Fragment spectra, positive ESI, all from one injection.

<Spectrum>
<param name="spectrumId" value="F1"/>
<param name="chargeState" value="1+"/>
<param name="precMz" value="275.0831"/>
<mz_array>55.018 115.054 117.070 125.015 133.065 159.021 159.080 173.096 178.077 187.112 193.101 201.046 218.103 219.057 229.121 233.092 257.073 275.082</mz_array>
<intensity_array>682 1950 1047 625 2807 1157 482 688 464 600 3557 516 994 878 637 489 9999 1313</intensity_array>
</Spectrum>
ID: Reads as calcium adduct ion (CaC13H17NO3+). (p = 0.59). tR 306 s.

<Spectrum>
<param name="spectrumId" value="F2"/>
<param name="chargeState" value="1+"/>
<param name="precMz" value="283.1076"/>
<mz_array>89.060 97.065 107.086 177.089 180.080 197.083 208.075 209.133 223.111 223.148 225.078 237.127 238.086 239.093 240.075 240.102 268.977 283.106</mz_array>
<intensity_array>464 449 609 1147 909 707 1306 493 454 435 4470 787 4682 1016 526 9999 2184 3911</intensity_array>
<ann>"" "C6H9O+" "C8H11+" "" "" "" "C14H10NO+" "" "" "" "C14H11NO2+•" "" "C15H12NO2+" "C15H13NO2+•" "" "C15H14NO2+" "" "C16H15N2O3+ precursor"</ann>
</Spectrum>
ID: Ion C16H15N2O3+, likely [M+H]+ of C16H14N2O3; structure open. (p = 0.88). tR 309 s.
Chance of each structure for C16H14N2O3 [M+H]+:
3-hydroxy-2-methoxybenzo[b][1]benzazepine-11-carboxamide, COc1cc2c(cc1O)C=Cc1ccccc1N2C(N)=O, p=0.27
3-hydroxy-4-methoxybenzo[b][1]benzazepine-11-carboxamide, COc1c(O)ccc2c1C=Cc1ccccc1N2C(N)=O, p=0.03
something else, p=0.70

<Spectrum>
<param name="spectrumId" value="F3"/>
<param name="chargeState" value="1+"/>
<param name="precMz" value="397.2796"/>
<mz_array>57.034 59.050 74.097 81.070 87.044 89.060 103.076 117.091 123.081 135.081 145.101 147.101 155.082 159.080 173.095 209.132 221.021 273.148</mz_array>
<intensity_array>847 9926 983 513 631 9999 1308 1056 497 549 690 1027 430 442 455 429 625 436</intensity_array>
<ann>"C3H5O+" "C3H7O+" "" "C6H9+" "C4H7O2+" "C4H9O2+" "C5H11O2+" "C6H13O2+" "C8H11O+" "C9H11O+" "C11H13+" "C7H15O3+" "" "C11H11O+" "" "C16H17+" "" ""</ann>
</Spectrum>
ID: Ion C19H41O8+, likely [M+H]+ of C19H40O8; structure open. Class: Organooxygen compounds. (p = 0.81). tR 304 s.

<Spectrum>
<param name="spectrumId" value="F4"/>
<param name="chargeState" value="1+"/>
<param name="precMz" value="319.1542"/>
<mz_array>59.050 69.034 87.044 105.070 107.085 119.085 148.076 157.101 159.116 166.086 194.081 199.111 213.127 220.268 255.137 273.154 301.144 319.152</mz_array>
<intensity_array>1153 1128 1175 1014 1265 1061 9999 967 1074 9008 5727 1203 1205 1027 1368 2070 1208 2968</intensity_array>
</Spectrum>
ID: Tentative composition C18H23O5+. Much of the strong signal is not assigned to this ion. tR 304 s.

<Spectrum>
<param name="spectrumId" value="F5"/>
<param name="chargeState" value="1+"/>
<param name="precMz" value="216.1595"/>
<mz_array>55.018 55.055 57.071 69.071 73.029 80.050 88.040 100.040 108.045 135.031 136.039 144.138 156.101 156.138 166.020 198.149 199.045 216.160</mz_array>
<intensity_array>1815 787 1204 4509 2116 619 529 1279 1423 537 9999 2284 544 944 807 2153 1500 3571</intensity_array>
<ann>"C3H3O+" "C4H7+" "C4H9+" "C5H9+" "C3H5O2+" "C5H6N+" "C3H6NO2+" "C4H6NO2+" "C6H6NO+" "" "" "C8H18NO+" "C8H14NO2+" "C9H18NO+" "" "C11H20NO2+" "" "C11H22NO3+ precursor"</ann>
</Spectrum>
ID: The ion is C11H22NO3+. (p = 0.98). tR 306 s.

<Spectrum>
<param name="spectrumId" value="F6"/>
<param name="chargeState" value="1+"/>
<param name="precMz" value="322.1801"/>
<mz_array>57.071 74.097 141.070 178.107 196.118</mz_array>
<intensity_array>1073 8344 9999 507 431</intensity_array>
<ann>"C4H9+" "C4H12N+" "C11H9+" "" ""</ann>
</Spectrum>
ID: Tentative composition C21H24NO2+. (p = 0.58). tR 305 s.

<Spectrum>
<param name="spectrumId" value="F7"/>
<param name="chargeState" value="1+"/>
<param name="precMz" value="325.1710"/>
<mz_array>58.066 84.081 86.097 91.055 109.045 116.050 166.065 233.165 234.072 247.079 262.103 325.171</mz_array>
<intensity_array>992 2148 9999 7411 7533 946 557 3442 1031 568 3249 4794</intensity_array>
<ann>"C3H8N+ dimethyliminium" "C5H10N+" "C5H12N+ from *CCCN(C)C" "" "C7H6F+ fluorobenzyl" "" "C12H8N+" "" "" "" "C18H13FN+" "C20H22FN2O+ precursor"</ann>
</Spectrum>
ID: [M+H]+ of C20H21FN2O, probably Citalopram, CN(C)CCCC1(c2ccc(F)cc2)OCc2cc(C#N)ccc21. (p = 0.87). tR 305 s.
Chance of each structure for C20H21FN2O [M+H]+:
Citalopram, CN(C)CCCC1(c2ccc(F)cc2)OCc2cc(C#N)ccc21, p=0.87
something else, p=0.13

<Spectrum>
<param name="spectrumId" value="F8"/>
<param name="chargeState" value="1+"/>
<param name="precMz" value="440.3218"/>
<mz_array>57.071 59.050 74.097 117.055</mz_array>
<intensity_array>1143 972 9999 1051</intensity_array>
<ann>"C4H9+" "C3H7O+" "C4H12N+" "C5H9O3+"</ann>
</Spectrum>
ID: Tentative composition C21H46NO8+. Another ion of the same compound would help confirm this. (p = 0.58). tR 306 s.

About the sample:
Source given for the study: environmental samples
Mass spectrometer: Q Exactive HF
Preparation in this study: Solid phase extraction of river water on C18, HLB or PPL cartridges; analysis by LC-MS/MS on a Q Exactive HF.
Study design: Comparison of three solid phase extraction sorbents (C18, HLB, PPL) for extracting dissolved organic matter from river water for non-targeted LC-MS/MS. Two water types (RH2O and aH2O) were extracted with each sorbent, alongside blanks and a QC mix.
Extract: PPL solid phase extraction
Material: river water dissolved organic matter
Study: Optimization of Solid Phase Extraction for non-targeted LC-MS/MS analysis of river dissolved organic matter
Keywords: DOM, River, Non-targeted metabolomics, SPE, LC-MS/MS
